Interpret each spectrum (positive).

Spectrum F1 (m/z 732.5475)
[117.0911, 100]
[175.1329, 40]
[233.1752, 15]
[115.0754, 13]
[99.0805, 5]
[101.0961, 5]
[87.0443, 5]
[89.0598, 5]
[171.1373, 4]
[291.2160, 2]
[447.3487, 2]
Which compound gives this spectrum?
Likely PPG (12), CC(O)COC(C)COC(C)COC(C)COC(C)COC(C)COC(C)COC(C)COC(C)COC(C)COC(C)COC(C)CO (C36H74O13, [M+NH4]+). Likely class: Organooxygen compounds. Elutes at 591 s.
Peak formulas, by exact mass: 233.1752 C12H25O4+; 175.1329 C9H19O3+; 171.1373 C10H19O2+; 117.0911 C6H13O2+; 115.0754 C6H11O2+; 101.0961 C6H13O+; 99.0805 C6H11O+; 89.0598 C4H9O2+ (piece *COC(C)CO); 87.0443 C4H7O2+
Candidates for C36H74O13 [M+NH4]+, with the chance of each: PPG (12), CC(O)COC(C)COC(C)COC(C)COC(C)COC(C)COC(C)COC(C)COC(C)COC(C)COC(C)COC(C)CO: 89%; other: 11%

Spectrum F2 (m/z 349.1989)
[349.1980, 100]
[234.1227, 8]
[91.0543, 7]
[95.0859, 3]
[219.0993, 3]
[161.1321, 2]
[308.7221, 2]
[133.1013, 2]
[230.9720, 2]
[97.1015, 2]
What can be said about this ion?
Tentative composition C18H30NaO5+. Elutes at 594 s.
Peak formulas, by exact mass: 349.1980 C18H30NaO5+ (precursor); 219.0993 C11H16NaO3+; 161.1321 C12H17+; 133.1013 C10H13+; 97.1015 C7H13+; 95.0859 C7H11+; 91.0543 C7H7+
Candidates for C18H30O5 [M+Na]+, with the chance of each: Gloeosporone, CCCCCC1CCCCCC2CC(=O)C(O)(CCC(=O)O1)O2: 17%; other: 83%

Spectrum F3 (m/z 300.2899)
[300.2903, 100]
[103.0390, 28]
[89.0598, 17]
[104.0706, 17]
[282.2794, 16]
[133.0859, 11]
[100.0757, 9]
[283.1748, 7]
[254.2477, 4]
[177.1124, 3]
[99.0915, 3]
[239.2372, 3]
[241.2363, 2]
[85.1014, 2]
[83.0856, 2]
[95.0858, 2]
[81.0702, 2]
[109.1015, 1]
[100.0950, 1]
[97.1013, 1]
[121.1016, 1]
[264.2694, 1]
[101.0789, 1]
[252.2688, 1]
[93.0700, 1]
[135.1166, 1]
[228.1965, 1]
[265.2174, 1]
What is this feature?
Ion C18H38NO2+, likely [M+H]+ of C18H37NO2; structure open. Elutes at 595 s.
Peak formulas, by exact mass: 300.2903 C18H38NO2+ (precursor); 282.2794 C18H36NO+ (H2O lost); 264.2694 C18H34N+ (2 H2O lost); 254.2477 C16H32NO+ (C2H6O lost); 252.2688 C17H34N+ (CH4O2 lost); 239.2372 C16H31O+ (C2H7NO lost); 121.1016 C9H13+; 109.1015 C8H13+; 104.0706 C4H10NO2+; 100.0757 C5H10NO+; 97.1013 C7H13+; 95.0858 C7H11+; 85.1014 C6H13+; 83.0856 C6H11+; 81.0702 C6H9+

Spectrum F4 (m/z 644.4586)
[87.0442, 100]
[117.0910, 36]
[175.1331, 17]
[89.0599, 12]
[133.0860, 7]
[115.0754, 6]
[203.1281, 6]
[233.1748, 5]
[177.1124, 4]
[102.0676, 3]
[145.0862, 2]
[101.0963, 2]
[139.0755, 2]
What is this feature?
Ion C31H66NO12+, likely [M+NH4]+ of C31H62O12; structure open. Elutes at 597 s.
Peak formulas, by exact mass: 233.1748 C12H25O4+; 203.1281 C10H19O4+; 175.1331 C9H19O3+; 133.0860 C6H13O3+; 117.0910 C6H13O2+; 115.0754 C6H11O2+; 89.0599 C4H9O2+; 87.0442 C4H7O2+

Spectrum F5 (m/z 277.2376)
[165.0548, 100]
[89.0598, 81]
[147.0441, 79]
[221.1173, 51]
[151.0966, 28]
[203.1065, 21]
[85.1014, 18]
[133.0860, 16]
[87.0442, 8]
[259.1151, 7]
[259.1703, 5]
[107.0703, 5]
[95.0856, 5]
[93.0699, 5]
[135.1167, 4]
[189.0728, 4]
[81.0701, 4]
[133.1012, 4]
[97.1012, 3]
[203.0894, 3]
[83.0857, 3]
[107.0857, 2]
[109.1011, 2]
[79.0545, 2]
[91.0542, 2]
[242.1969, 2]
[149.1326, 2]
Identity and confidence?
Composition C15H33O4+; not identified further. Elutes at 602 s.

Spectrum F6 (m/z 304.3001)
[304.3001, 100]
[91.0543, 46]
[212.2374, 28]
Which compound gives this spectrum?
[M]+ of C21H38N: Benzododecinium, CCCCCCCCCCCC[N+](C)(C)Cc1ccccc1, or an isomer much like it. Elutes at 602 s.
Peak formulas, by exact mass: 304.3001 C21H38N+ (precursor); 212.2374 C14H30N+ (C7H8 lost); 91.0543 C7H7+
Candidates for C21H38N [M]+, with the chance of each: Benzododecinium, CCCCCCCCCCCC[N+](C)(C)Cc1ccccc1: 97%; other: 3%

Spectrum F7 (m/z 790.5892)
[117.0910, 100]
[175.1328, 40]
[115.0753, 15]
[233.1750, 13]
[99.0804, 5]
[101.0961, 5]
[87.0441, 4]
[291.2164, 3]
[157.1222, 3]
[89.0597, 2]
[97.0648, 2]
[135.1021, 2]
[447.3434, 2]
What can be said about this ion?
Likely CC(O)COC(C)COC(C)COC(C)COC(C)COC(C)COC(C)COC(C)COC(C)COC(C)COC(C)COC(C)COC(C)CO (C39H80O14, [M+NH4]+). Elutes at 606 s.
Peak formulas, by exact mass: 233.1750 C12H25O4+; 175.1328 C9H19O3+; 117.0910 C6H13O2+; 115.0753 C6H11O2+; 101.0961 C6H13O+; 99.0804 C6H11O+; 87.0441 C4H7O2+
Candidates for C39H80O14 [M+NH4]+, with the chance of each: CC(O)COC(C)COC(C)COC(C)COC(C)COC(C)COC(C)COC(C)COC(C)COC(C)COC(C)COC(C)COC(C)CO: 76%; other: 24%

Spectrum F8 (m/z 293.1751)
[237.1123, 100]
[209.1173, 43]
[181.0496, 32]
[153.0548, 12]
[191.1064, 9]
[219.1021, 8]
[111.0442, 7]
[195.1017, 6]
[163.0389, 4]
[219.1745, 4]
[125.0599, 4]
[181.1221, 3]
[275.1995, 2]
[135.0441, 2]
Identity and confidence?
Ion C17H25O4+, likely [M+H]+ of C17H24O4; structure open. Elutes at 606 s.
Peak formulas, by exact mass: 237.1123 C13H17O4+ (C4H8 lost); 219.1021 C13H15O3+ (C4H10O lost); 209.1173 C12H17O3+ (C5H8O lost); 195.1017 C11H15O3+ (C6H10O lost); 191.1064 C12H15O2+; 181.0496 C9H9O4+; 163.0389 C9H7O3+; 153.0548 C8H9O3+; 111.0442 C6H7O2+

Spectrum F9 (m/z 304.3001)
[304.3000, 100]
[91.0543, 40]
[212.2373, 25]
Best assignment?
[M]+ of C21H38N: Benzododecinium, CCCCCCCCCCCC[N+](C)(C)Cc1ccccc1, or an isomer much like it. Likely class: Benzene and substituted derivatives. Elutes at 608 s.
Peak formulas, by exact mass: 304.3000 C21H38N+ (precursor); 212.2373 C14H30N+ (C7H8 lost); 91.0543 C7H7+
Candidates for C21H38N [M]+, with the chance of each: Benzododecinium, CCCCCCCCCCCC[N+](C)(C)Cc1ccccc1: 97%; other: 3%

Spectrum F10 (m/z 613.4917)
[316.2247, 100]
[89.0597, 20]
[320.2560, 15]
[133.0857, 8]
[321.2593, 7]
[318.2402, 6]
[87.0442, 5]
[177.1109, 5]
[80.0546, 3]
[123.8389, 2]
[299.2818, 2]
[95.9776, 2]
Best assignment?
Tentative composition C36H66N2NaO4+. Elutes at 610 s.
Peak formulas, by exact mass: 320.2560 C18H35NNaO2+; 318.2402 C18H33NNaO2+; 316.2247 C18H31NNaO2+; 87.0442 C4H7O2+

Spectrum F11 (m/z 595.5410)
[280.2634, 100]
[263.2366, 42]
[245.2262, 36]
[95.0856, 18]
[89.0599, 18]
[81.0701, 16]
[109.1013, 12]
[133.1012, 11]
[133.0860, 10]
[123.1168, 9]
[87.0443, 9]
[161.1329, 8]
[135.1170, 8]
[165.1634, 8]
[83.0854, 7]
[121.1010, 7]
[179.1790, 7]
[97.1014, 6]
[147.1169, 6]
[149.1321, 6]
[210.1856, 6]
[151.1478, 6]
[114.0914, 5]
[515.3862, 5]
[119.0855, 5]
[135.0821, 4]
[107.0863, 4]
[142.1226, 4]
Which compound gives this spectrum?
Tentative composition C36H71N2O4+. Elutes at 611 s.
Peak formulas, by exact mass: 280.2634 C18H34NO+; 263.2366 C18H31O+; 245.2262 C18H29+; 210.1856 C13H24NO+; 179.1790 C13H23+; 165.1634 C12H21+; 161.1329 C12H17+; 151.1478 C11H19+; 149.1321 C11H17+; 147.1169 C11H15+; 142.1226 C8H16NO+; 135.1170 C10H15+; 133.1012 C10H13+; 123.1168 C9H15+; 121.1010 C9H13+; 119.0855 C9H11+; 114.0914 C6H12NO+; 109.1013 C8H13+; 107.0863 C8H11+; 97.1014 C7H13+; 95.0856 C7H11+; 87.0443 C4H7O2+; 83.0854 C6H11+; 81.0701 C6H9+

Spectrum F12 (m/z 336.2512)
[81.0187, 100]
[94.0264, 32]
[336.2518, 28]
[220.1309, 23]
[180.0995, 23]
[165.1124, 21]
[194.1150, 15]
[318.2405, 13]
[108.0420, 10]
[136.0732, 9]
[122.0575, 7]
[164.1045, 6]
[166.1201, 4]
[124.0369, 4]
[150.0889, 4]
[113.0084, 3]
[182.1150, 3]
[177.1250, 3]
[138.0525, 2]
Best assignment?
Ion C18H35NNaO3+, likely [M+Na]+ of C18H35NO3; structure open. Elutes at 614 s.
Peak formulas, by exact mass: 336.2518 C18H35NNaO3+ (precursor); 318.2405 C18H33NNaO2+ (H2O lost); 220.1309 C11H19NNaO2+; 194.1150 C9H17NNaO2+; 180.0995 C8H15NNaO2+; 164.1045 C8H15NNaO+; 136.0732 C6H11NNaO+; 122.0575 C5H9NNaO+; 108.0420 C4H7NNaO+; 94.0264 C3H5NNaO+

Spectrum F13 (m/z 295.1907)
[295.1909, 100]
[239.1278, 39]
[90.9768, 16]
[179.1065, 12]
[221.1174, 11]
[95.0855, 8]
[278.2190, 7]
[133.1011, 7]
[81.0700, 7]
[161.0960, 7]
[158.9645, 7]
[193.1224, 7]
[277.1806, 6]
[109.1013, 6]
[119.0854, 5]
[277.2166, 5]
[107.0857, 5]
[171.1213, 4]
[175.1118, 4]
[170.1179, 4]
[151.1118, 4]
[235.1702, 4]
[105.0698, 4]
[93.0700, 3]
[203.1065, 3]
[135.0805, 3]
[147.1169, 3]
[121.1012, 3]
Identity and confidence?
Ion C17H27O4+, likely [M+H]+ of C17H26O4; structure open. Elutes at 615 s.
Peak formulas, by exact mass: 295.1909 C17H27O4+ (precursor); 277.1806 C17H25O3+ (H2O lost); 239.1278 C13H19O4+ (C4H8 lost); 235.1702 C15H23O2+ (C2H4O2 lost); 221.1174 C13H17O3+ (C4H10O lost); 193.1224 C12H17O2+; 179.1065 C11H15O2+; 175.1118 C12H15O+; 161.0960 C11H13O+; 151.1118 C10H15O+; 147.1169 C11H15+; 135.0805 C9H11O+; 133.1011 C10H13+; 121.1012 C9H13+; 119.0854 C9H11+; 109.1013 C8H13+; 107.0857 C8H11+; 105.0698 C8H9+; 95.0855 C7H11+; 93.0700 C7H9+; 81.0700 C6H9+
Candidates for C17H26O4 [M+H]+, with the chance of each: CC(C)COC(=O)C1C2OC(=O)C3C2CC1(C)C3C(C)C: 4%; CC(C)COC(=O)C1C2CC3C1OC(=O)C3(C)C2C(C)C: 4%; tert-butyl 3-acetyloxyadamantane-1-carboxylate, CC(=O)OC12CC3CC(C1)CC(C(=O)OC(C)(C)C)(C3)C2: 4%; CC(C)CC12CCC3C(C)CCC4CC(=O)OC(O1)C43O2: 3%; other: 85%

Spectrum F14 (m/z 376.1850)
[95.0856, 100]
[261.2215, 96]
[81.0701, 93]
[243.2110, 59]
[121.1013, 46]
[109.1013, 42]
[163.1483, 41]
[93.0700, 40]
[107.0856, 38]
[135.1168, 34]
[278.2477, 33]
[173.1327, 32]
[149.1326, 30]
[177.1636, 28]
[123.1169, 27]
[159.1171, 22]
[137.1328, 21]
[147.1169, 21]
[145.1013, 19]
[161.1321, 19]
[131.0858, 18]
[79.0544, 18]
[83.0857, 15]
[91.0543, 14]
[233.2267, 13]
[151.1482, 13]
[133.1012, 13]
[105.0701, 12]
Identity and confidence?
Low-mass fragments fit 173.1327 C13H17+, 163.1483 C12H19+, 161.1321 C12H17+, 159.1171 C12H15+, 151.1482 C11H19+, 149.1326 C11H17+, 147.1169 C11H15+, 145.1013 C11H13+, 137.1328 C10H17+, 135.1168 C10H15+, 133.1012 C10H13+, 131.0858 C10H11+, 123.1169 C9H15+, 121.1013 C9H13+, 109.1013 C8H13+, 107.0856 C8H11+, 105.0701 C8H9+, 95.0856 C7H11+, 93.0700 C7H9+, 91.0543 C7H7+, 83.0857 C6H11+, 81.0701 C6H9+, 79.0544 C6H7+. Formula: undetermined. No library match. Elutes at 616 s.

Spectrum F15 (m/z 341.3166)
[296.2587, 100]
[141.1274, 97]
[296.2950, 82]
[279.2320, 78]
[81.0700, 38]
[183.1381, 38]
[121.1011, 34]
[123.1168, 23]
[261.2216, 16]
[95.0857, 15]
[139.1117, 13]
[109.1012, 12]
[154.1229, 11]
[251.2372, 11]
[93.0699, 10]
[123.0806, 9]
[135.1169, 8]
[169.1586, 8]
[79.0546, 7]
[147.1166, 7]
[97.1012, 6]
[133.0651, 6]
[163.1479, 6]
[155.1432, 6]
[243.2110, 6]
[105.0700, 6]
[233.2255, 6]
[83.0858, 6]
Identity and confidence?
Precursor loses CH3NO to 296.2950, C2H7N to 296.2587. Low-mass fragments fit 169.1586 C11H21O+, 163.1479 C12H19+, 155.1432 C10H19O+, 154.1229 C9H16NO+, 141.1274 C9H17O+, 139.1117 C9H15O+, 135.1169 C10H15+, 123.1168 C9H15+, 123.0806 C8H11O+, 121.1011 C9H13+, 109.1012 C8H13+, 105.0700 C8H9+, 97.1012 C7H13+, 95.0857 C7H11+, 93.0699 C7H9+, 83.0858 C6H11+, 81.0700 C6H9+, 79.0546 C6H7+. Candidate ion formulas, none certain: C20H41N2O2+ (87% of fragment height). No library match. Elutes at 616 s.

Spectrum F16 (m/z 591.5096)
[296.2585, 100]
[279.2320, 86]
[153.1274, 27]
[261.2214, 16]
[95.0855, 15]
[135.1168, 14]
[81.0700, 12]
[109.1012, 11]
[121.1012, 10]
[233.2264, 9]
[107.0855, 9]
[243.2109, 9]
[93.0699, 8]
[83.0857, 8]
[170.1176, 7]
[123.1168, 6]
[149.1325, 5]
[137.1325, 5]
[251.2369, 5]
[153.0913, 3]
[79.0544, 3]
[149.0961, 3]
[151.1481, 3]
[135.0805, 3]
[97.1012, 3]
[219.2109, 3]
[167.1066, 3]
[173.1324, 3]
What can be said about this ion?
Tentative composition C36H67N2O4+. Elutes at 619 s.
Peak formulas, by exact mass: 296.2585 C18H34NO2+; 279.2320 C18H31O2+; 261.2214 C18H29O+; 251.2369 C17H31O+; 243.2109 C18H27+; 233.2264 C17H29+; 170.1176 C9H16NO2+; 153.1274 C10H17O+; 149.1325 C11H17+; 137.1325 C10H17+; 135.1168 C10H15+; 123.1168 C9H15+; 121.1012 C9H13+; 109.1012 C8H13+; 107.0855 C8H11+; 95.0855 C7H11+; 93.0699 C7H9+; 83.0857 C6H11+; 81.0700 C6H9+

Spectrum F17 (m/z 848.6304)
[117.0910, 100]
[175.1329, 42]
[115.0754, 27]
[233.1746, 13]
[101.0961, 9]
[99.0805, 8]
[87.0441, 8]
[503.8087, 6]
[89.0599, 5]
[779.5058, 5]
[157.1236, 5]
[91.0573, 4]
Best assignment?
Likely CC(O)COC(C)COC(C)COC(C)COC(C)COC(C)COC(C)COC(C)COC(C)COC(C)COC(C)COC(C)COC(C)COC(C)CO (C42H86O15, [M+NH4]+). Elutes at 620 s.
Peak formulas, by exact mass: 233.1746 C12H25O4+; 175.1329 C9H19O3+; 117.0910 C6H13O2+; 115.0754 C6H11O2+; 101.0961 C6H13O+; 99.0805 C6H11O+; 89.0599 C4H9O2+ (piece *COC(C)CO); 87.0441 C4H7O2+
Candidates for C42H86O15 [M+NH4]+, with the chance of each: CC(O)COC(C)COC(C)COC(C)COC(C)COC(C)COC(C)COC(C)COC(C)COC(C)COC(C)COC(C)COC(C)COC(C)CO: 78%; other: 22%

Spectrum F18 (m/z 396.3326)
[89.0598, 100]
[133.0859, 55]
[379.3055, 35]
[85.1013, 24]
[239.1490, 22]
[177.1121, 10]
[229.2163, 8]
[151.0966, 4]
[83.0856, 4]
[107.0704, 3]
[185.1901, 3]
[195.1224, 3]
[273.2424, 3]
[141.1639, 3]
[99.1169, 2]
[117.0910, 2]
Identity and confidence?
Tentatively 2-[2-[2-[2-(2-decoxyethoxy)ethoxy]ethoxy]ethoxy]ethanol, CCCCCCCCCCOCCOCCOCCOCCOCCO or a related isomer (C20H42O6, [M+NH4]+). Elutes at 622 s.
Peak formulas, by exact mass: 379.3055 C20H43O6+ (NH3 lost); 239.1490 C10H23O6+; 177.1121 C8H17O4+; 133.0859 C6H13O3+; 89.0598 C4H9O2+; 85.1013 C6H13+
Candidates for C20H42O6 [M+NH4]+, with the chance of each: 2-[2-[2-[2-(2-decoxyethoxy)ethoxy]ethoxy]ethoxy]ethanol, CCCCCCCCCCOCCOCCOCCOCCOCCO: 51%; CCCCC(C)CCCCOCCOCCOCCOCCOCCO: 6%; CCCCCCC(C)CCOCCOCCOCCOCCOCCO: 5%; CC(C)CCCCCCCOCCOCCOCCOCCOCCO: 4%; CCCCCC(C)CCCOCCOCCOCCOCCOCCO: 4%; other: 30%

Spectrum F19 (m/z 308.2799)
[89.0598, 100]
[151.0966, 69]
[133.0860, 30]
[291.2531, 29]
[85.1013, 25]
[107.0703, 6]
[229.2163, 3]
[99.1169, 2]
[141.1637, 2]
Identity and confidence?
Tentatively 2-[2-(2-decoxyethoxy)ethoxy]ethanol, CCCCCCCCCCOCCOCCOCCO or a related isomer (C16H34O4, [M+NH4]+). Elutes at 623 s.
Peak formulas, by exact mass: 291.2531 C16H35O4+ (NH3 lost); 151.0966 C6H15O4+; 107.0703 C4H11O3+; 85.1013 C6H13+
Candidates for C16H34O4 [M+NH4]+, with the chance of each: 2-[2-(2-decoxyethoxy)ethoxy]ethanol, CCCCCCCCCCOCCOCCOCCO: 56%; 2-[2-[2-(8-methylnonoxy)ethoxy]ethoxy]ethanol, CC(C)CCCCCCCOCCOCCOCCO: 11%; other: 33%

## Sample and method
MS platform: Q Exactive
This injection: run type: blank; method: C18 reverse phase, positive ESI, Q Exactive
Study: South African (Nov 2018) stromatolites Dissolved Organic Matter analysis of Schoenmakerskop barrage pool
